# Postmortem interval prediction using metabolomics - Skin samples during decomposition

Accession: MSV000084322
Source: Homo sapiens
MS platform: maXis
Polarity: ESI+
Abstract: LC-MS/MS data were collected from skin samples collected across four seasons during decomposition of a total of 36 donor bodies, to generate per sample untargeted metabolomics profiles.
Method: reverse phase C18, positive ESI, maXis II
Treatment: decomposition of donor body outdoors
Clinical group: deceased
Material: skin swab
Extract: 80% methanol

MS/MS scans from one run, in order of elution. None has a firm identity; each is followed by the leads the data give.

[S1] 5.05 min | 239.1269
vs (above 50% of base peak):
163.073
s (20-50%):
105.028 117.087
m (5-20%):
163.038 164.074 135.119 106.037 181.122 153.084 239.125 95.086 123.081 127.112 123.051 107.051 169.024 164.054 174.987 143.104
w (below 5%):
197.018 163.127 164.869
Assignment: Ion formula C13H19O4+; adduct and structure open. A better scan would help confirm this. Some main peaks are unassigned, so the spectrum may be mixed.

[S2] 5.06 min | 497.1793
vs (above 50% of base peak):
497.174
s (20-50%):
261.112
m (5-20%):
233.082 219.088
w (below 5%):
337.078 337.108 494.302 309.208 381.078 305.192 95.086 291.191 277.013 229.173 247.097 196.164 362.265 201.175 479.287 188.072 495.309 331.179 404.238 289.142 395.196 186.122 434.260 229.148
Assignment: C25H30NaO9+; most likely C25H30O9 as [M+Na]+. No structure assigned. A better scan would help confirm this. Estimated probability 0.86.
Assigned peaks: m/z 497.174 precursor; m/z 305.192 C22H25O+ (C3H5NaO8 lost); m/z 247.097 C14H15O4+; m/z 233.082 C13H13O4+; m/z 219.088 C9H15O6+; m/z 95.086 C7H11+

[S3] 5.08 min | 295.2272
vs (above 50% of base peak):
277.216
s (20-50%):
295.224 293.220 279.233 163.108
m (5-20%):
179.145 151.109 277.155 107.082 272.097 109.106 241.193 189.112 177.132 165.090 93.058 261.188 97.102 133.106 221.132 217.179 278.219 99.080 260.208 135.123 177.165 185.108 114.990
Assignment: Ion formula probably C18H31O3+.

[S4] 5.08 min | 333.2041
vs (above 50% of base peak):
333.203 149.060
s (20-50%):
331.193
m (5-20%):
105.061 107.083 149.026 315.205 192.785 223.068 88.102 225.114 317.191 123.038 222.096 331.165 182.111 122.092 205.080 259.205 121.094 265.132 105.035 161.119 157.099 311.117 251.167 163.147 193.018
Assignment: Ion formula probably C20H29O4+.

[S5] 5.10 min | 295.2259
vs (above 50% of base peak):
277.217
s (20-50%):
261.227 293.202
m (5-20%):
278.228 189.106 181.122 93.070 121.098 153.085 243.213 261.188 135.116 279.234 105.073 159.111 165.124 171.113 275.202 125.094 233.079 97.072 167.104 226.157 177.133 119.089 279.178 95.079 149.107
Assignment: Ion formula probably C18H31O3+. Estimated probability 0.87.
Assigned peaks: m/z 277.217 C18H29O2+ (H2O lost); m/z 181.122 C11H17O2+ (C7H14O lost); m/z 135.116 C10H15+ (C8H16O3 lost); m/z 93.070 C7H9+

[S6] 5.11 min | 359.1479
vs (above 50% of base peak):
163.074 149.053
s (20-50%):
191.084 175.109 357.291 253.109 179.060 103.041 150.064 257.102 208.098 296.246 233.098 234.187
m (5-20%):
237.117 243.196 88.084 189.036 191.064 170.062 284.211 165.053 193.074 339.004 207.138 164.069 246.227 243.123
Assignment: Ion formula C20H23O6+; adduct and structure open. A better scan would help confirm this. Some main peaks are unassigned, so the spectrum may be mixed.

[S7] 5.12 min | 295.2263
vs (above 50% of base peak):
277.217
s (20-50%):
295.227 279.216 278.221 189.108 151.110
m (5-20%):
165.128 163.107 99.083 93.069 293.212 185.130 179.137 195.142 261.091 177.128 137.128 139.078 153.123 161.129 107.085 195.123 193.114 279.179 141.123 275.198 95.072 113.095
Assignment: C18H31O3+; most likely C18H30O3 as [M+H]+. No structure assigned.

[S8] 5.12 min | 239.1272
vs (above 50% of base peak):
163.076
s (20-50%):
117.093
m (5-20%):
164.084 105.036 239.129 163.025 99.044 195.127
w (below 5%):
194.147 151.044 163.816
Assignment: C13H19O4+; most likely C13H18O4 as [M+H]+. No structure assigned. A better scan would help confirm this. Estimated probability 0.93.
Chance of each structure for C13H18O4 [M+H]+: 1-(2-hydroxypropoxy)propan-2-yl benzoate, CC(O)COCC(C)OC(=O)c1ccccc1: 0.30; 3-(3-hydroxypropoxy)propyl benzoate, O=C(OCCCOCCCO)c1ccccc1: 0.11; 2-(2-hydroxypropoxy)propyl benzoate, CC(O)COC(C)COC(=O)c1ccccc1: 0.05; 1-(1-hydroxypropan-2-yloxy)propan-2-yl benzoate, CC(CO)OCC(C)OC(=O)c1ccccc1: 0.05; 2-(1-hydroxypropan-2-yloxy)propyl benzoate, CC(CO)OC(C)COC(=O)c1ccccc1: 0.03; none of these: 0.46
Assigned peaks: m/z 239.129 precursor; m/z 163.076 C10H11O2+ (C3H8O2 lost); m/z 99.044 C5H7O2+ (C8H12O2 lost)

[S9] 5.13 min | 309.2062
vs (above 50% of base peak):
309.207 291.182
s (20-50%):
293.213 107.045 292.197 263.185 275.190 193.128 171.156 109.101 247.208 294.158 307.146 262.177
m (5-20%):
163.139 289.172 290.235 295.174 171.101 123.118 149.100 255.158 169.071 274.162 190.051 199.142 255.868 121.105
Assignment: Ion formula probably C18H29O4+. A better scan would help confirm this. Some main peaks are unassigned, so the spectrum may be mixed.

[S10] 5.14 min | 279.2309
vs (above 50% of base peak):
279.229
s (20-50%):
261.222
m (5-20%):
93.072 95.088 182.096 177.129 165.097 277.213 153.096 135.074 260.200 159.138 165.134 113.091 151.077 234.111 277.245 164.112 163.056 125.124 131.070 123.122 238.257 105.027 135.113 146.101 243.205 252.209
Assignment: Ion formula probably C18H31O2+.

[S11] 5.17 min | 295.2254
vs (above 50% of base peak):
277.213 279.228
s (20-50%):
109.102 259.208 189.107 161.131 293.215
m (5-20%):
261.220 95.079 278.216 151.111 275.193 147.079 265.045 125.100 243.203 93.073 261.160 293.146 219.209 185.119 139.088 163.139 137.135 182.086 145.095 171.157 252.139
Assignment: Ion formula probably C18H31O3+.

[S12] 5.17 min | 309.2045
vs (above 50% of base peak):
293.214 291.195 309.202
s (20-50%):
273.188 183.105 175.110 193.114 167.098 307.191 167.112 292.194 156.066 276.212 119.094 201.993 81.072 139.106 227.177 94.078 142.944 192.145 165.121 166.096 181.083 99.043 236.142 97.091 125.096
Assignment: Ion formula probably C18H29O4+. Some main peaks are unassigned, so the spectrum may be mixed.

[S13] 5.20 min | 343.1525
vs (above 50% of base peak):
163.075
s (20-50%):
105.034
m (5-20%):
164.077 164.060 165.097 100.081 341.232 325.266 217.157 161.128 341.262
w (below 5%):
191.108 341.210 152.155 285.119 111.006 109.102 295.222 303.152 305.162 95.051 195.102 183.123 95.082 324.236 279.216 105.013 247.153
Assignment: Likely Di(propylene glycol) dibenzoate, CC(COCC(C)OC(=O)c1ccccc1)OC(=O)c1ccccc1 or a close isomer (C20H22O5, [M+H]+). Likely class: Benzene and substituted derivatives. Estimated probability 0.75.
Chance of each structure for C20H22O5 [M+H]+: Di(propylene glycol) dibenzoate, CC(COCC(C)OC(=O)c1ccccc1)OC(=O)c1ccccc1: 0.48; 3-(3-benzoyloxypropoxy)propyl benzoate, O=C(OCCCOCCCOC(=O)c1ccccc1)c1ccccc1: 0.08; 2-(2-benzoyloxypropoxy)propyl benzoate, CC(COC(=O)c1ccccc1)OCC(C)OC(=O)c1ccccc1: 0.07; none of these: 0.37
Assigned peaks: m/z 191.108 C12H15O2+ (C8H8O3 lost); m/z 163.075 C10H11O2+ (C10H12O3 lost); m/z 111.006 C5H3O3+; m/z 105.034 C7H5O+

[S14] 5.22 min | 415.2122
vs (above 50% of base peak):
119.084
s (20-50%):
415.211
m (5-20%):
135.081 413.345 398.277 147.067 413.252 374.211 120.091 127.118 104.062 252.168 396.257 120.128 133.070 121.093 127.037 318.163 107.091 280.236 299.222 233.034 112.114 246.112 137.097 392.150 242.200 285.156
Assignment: Ion formula probably C24H31O6+. Estimated probability 0.63.
Assigned peaks: m/z 415.211 precursor; m/z 147.067 C6H11O4+; m/z 137.097 C9H13O+; m/z 135.081 C9H11O+; m/z 127.037 C6H7O3+; m/z 119.084 C9H11+

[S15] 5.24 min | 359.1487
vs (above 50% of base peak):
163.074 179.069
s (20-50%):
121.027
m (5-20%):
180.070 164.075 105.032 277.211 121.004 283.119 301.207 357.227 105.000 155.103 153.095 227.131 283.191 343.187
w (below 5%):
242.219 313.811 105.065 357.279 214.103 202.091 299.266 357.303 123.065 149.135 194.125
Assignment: C20H23O6+; most likely C20H22O6 as [M+H]+. No structure assigned. A better scan would help confirm this. Estimated probability 0.76.
Assigned peaks: m/z 283.119 C14H19O6+ (C6H4 lost); m/z 179.069 C10H11O3+ (C10H12O3 lost); m/z 163.074 C10H11O2+ (C10H12O4 lost); m/z 123.065 C4H11O4+; m/z 121.027 C7H5O2+; m/z 105.032 C7H5O+

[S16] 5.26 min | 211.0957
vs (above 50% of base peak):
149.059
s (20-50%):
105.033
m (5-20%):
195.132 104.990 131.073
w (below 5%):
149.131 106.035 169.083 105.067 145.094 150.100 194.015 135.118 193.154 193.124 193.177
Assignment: Likely 2-(2-Hydroxyethoxy)ethyl benzoate, O=C(OCCOCCO)c1ccccc1 (C11H14O4, [M+H]+). A better scan would help confirm this. Estimated probability 0.77.
Chance of each structure for C11H14O4 [M+H]+: 2-(2-Hydroxyethoxy)ethyl benzoate, O=C(OCCOCCO)c1ccccc1: 0.77; none of these: 0.23
Assigned peaks: m/z 149.059 C9H9O2+ (piece *CCOC(=O)c1ccccc1); m/z 105.033 C7H5O+ benzoyl

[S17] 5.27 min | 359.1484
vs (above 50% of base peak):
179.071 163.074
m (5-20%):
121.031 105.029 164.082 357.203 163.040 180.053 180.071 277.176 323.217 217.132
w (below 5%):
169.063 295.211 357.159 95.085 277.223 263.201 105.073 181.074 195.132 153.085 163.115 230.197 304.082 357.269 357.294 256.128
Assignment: C20H23O6+; most likely C20H22O6 as [M+H]+. No structure assigned. A better scan would help confirm this. Estimated probability 0.72.
Assigned peaks: m/z 179.071 C10H11O3+ (C10H12O3 lost); m/z 163.074 C10H11O2+ (C10H12O4 lost); m/z 163.040 C9H7O3+ (C11H16O3 lost); m/z 95.085 C7H11+

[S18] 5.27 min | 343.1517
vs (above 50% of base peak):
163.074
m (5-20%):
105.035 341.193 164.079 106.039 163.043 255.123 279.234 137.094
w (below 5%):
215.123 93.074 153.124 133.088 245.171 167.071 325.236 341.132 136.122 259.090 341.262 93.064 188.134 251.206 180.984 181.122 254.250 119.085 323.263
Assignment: Ion formula probably C20H23O5+. Some main peaks are unassigned, so the spectrum may be mixed.

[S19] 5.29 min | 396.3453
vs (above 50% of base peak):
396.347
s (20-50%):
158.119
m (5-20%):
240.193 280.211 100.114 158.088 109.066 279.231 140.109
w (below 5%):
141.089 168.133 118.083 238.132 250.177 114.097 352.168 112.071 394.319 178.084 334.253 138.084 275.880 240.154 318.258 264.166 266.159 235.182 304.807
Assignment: Ion formula probably C24H46NO3+.
